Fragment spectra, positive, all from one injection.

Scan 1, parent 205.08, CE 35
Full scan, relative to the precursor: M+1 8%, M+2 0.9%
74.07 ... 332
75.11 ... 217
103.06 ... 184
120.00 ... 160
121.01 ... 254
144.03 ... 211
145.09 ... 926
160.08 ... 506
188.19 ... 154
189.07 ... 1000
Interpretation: Best ion formula, uncertain: C7H13N2O5+. The call may need more than this one scan. It comes off at 10.0 min.

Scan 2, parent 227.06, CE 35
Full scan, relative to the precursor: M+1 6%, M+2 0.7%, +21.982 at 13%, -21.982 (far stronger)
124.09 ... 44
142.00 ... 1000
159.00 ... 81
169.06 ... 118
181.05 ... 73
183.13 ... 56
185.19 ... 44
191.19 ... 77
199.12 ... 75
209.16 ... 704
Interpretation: Best ion formula, uncertain: C13H11N2S+. The call may need more than this one scan. It comes off at 10.0 min.

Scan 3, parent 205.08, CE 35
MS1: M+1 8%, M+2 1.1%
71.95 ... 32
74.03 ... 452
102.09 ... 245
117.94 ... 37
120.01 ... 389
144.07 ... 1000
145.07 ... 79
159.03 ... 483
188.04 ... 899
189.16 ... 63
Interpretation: Best ion formula, uncertain: C7H13N2O5+. The call may need more than this one scan. It comes off at 9.9 min.

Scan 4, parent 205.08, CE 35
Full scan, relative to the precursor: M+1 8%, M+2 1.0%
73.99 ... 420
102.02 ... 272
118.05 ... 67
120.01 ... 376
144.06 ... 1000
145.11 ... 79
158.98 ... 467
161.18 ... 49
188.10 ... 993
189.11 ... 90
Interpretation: Best ion formula, uncertain: C7H13N2O5+. The call may need more than this one scan. It comes off at 9.9 min.

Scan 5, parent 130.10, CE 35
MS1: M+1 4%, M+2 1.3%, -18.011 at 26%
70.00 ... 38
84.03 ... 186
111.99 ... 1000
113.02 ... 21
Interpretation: Best ion formula, uncertain: C5H12N3O+. The call may need more than this one scan. It comes off at 10.0 min.

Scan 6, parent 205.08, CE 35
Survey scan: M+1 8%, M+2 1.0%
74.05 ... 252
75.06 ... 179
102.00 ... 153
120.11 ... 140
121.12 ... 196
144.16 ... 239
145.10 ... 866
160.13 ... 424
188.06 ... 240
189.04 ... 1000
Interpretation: Best ion formula, uncertain: C7H13N2O5+. The call may need more than this one scan. It comes off at 10.1 min.

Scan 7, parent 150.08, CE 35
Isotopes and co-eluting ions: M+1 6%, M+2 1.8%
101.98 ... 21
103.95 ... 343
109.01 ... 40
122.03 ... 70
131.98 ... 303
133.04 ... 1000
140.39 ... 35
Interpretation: Best ion formula, uncertain: C6H8N5+. The call may need more than this one scan. It comes off at 10.1 min.

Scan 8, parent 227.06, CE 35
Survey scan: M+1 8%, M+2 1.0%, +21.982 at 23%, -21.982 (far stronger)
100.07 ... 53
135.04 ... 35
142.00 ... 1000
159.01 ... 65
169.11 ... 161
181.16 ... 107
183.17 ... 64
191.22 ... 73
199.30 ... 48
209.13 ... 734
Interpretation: Best ion formula, uncertain: C13H11N2S+. The call may need more than this one scan. It comes off at 10.1 min.

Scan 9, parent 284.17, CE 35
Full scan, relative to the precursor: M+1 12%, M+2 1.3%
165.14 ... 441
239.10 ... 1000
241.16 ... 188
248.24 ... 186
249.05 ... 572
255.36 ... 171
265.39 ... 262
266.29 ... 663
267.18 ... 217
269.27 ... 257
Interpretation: Best ion formula, uncertain: C11H26NO7+. The call may need more than this one scan. It comes off at 9.8 min.

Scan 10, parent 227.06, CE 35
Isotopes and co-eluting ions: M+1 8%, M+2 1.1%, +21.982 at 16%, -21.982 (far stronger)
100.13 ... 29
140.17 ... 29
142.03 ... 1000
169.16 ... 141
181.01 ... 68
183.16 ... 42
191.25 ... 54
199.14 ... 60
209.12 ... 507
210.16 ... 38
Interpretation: Best ion formula, uncertain: C13H11N2S+. The call may need more than this one scan. It comes off at 10.0 min.

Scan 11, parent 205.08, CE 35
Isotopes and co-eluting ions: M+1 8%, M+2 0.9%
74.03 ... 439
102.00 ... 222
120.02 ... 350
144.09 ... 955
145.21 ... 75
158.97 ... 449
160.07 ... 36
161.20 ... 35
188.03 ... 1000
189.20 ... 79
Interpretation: Best ion formula, uncertain: C7H13N2O5+. The call may need more than this one scan. It comes off at 10.0 min.

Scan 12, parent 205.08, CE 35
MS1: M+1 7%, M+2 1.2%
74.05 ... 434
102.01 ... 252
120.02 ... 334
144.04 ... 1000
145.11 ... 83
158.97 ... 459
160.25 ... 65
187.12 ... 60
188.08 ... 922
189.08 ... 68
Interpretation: Best ion formula, uncertain: C7H13N2O5+. The call may need more than this one scan. It comes off at 10.1 min.

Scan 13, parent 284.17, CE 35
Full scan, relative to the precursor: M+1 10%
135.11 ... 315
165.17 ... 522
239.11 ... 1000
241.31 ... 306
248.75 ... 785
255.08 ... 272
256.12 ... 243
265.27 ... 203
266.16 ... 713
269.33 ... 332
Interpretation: Best ion formula, uncertain: C11H26NO7+. The call may need more than this one scan. It comes off at 9.8 min.

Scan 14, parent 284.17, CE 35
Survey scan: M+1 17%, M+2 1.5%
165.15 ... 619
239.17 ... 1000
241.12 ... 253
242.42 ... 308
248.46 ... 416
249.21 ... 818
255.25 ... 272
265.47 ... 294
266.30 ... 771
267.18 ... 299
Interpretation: Best ion formula, uncertain: C11H26NO7+. The call may need more than this one scan. It comes off at 10.0 min.

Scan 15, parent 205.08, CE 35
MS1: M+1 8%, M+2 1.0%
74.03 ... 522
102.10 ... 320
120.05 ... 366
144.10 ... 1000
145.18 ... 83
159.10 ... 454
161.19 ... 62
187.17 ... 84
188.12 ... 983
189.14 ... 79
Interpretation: Best ion formula, uncertain: C7H13N2O5+. The call may need more than this one scan. It comes off at 10.1 min.

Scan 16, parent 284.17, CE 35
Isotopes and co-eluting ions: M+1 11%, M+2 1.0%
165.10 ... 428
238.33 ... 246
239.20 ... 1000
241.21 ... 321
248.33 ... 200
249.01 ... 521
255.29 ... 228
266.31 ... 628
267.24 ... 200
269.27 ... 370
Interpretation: Best ion formula, uncertain: C11H26NO7+. The call may need more than this one scan. It comes off at 9.8 min.

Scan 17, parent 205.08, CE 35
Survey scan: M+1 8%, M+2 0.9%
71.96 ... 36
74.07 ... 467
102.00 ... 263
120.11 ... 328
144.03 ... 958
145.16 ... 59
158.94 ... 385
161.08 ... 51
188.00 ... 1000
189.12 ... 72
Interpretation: Best ion formula, uncertain: C7H13N2O5+. The call may need more than this one scan. It comes off at 9.8 min.

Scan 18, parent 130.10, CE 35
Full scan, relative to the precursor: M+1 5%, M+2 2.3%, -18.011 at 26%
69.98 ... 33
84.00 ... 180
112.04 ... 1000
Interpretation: Best ion formula, uncertain: C5H12N3O+. The call may need more than this one scan. It comes off at 10.0 min.

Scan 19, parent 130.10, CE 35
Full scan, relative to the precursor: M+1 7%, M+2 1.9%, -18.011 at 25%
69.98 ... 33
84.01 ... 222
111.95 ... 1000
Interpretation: Best ion formula, uncertain: C5H12N3O+. The call may need more than this one scan. It comes off at 10.1 min.

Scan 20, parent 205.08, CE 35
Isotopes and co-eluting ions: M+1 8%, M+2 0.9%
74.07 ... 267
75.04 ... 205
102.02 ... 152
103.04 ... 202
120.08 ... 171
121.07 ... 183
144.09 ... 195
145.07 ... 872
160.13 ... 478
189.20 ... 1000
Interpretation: Best ion formula, uncertain: C7H13N2O5+. The call may need more than this one scan. It comes off at 9.8 min.

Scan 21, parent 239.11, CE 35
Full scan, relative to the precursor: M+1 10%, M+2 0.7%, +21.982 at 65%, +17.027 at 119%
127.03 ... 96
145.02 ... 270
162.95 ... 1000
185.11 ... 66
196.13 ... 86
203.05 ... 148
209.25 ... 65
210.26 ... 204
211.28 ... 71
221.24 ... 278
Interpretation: Best ion formula, uncertain: C9H19O7+. The call may need more than this one scan. It comes off at 9.7 min.

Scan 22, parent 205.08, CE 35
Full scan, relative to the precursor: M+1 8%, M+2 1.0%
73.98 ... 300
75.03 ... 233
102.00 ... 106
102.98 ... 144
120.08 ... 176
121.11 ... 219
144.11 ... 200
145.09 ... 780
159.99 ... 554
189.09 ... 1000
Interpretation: Best ion formula, uncertain: C7H13N2O5+. The call may need more than this one scan. It comes off at 9.8 min.

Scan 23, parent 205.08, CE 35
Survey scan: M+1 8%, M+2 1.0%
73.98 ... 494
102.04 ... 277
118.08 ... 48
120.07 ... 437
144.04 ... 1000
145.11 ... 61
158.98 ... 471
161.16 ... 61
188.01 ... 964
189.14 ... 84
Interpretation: Best ion formula, uncertain: C7H13N2O5+. The call may need more than this one scan. It comes off at 9.9 min.

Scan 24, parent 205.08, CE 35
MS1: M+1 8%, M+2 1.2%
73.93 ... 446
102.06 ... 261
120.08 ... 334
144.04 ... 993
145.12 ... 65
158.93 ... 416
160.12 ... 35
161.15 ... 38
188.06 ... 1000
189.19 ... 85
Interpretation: Best ion formula, uncertain: C7H13N2O5+. The call may need more than this one scan. It comes off at 10.0 min.

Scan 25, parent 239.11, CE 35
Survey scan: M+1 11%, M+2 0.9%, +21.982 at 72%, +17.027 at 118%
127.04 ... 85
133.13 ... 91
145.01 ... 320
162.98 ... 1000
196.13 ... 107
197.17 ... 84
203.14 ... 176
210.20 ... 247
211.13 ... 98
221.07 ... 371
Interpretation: Best ion formula, uncertain: C9H19O7+. The call may need more than this one scan. It comes off at 9.7 min.

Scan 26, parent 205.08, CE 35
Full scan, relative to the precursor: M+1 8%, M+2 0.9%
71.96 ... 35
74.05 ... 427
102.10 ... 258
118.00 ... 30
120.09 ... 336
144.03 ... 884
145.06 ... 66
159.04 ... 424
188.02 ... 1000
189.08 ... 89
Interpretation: Best ion formula, uncertain: C7H13N2O5+. The call may need more than this one scan. It comes off at 9.7 min.

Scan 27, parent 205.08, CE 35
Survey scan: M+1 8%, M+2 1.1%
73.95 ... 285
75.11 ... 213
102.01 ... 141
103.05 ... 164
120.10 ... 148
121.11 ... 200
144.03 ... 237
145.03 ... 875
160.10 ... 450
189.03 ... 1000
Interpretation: Best ion formula, uncertain: C7H13N2O5+. The call may need more than this one scan. It comes off at 9.9 min.

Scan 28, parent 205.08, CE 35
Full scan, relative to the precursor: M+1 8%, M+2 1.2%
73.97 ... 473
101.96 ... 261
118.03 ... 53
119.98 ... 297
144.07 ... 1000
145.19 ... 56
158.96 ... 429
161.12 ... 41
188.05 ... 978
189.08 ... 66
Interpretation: Best ion formula, uncertain: C7H13N2O5+. The call may need more than this one scan. It comes off at 10.0 min.

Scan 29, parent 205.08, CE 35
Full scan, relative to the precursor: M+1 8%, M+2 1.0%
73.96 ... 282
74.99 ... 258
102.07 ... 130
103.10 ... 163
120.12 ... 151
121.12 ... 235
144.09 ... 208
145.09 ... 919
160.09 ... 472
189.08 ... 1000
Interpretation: Best ion formula, uncertain: C7H13N2O5+. The call may need more than this one scan. It comes off at 9.9 min.

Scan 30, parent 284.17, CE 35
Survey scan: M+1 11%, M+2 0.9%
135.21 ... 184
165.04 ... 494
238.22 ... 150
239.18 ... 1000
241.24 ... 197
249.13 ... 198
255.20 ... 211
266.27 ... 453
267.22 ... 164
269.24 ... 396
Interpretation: Best ion formula, uncertain: C11H26NO7+. The call may need more than this one scan. It comes off at 9.7 min.

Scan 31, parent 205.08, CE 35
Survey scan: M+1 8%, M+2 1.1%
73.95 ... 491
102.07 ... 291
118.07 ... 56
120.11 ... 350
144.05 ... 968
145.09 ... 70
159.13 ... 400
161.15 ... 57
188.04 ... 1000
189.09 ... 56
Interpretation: Best ion formula, uncertain: C7H13N2O5+. The call may need more than this one scan. It comes off at 9.8 min.

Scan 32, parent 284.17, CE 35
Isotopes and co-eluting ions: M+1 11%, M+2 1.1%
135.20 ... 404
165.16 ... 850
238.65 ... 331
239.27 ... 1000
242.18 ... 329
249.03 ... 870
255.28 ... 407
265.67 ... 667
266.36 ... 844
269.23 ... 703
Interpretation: Best ion formula, uncertain: C11H26NO7+. The call may need more than this one scan. It comes off at 9.9 min.

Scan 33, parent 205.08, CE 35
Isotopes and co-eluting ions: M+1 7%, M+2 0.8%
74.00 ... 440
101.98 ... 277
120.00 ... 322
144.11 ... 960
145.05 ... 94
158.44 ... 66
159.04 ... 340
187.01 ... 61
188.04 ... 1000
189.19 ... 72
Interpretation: Best ion formula, uncertain: C7H13N2O5+. The call may need more than this one scan. It comes off at 9.7 min.

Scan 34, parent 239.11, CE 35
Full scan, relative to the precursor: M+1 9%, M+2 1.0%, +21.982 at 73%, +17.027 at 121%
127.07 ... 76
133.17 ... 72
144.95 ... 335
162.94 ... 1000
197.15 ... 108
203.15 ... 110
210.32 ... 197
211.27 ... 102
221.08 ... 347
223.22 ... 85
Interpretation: Best ion formula, uncertain: C9H19O7+. The call may need more than this one scan. It comes off at 9.8 min.

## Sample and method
Listed for the study as a whole: Medicago truncatula, blank sample
Mass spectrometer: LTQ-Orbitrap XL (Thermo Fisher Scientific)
Run details: treatment: Unlabeled; cultivar: Jemalong A17; organism: Medicago truncatula; tissue: shoot
Title: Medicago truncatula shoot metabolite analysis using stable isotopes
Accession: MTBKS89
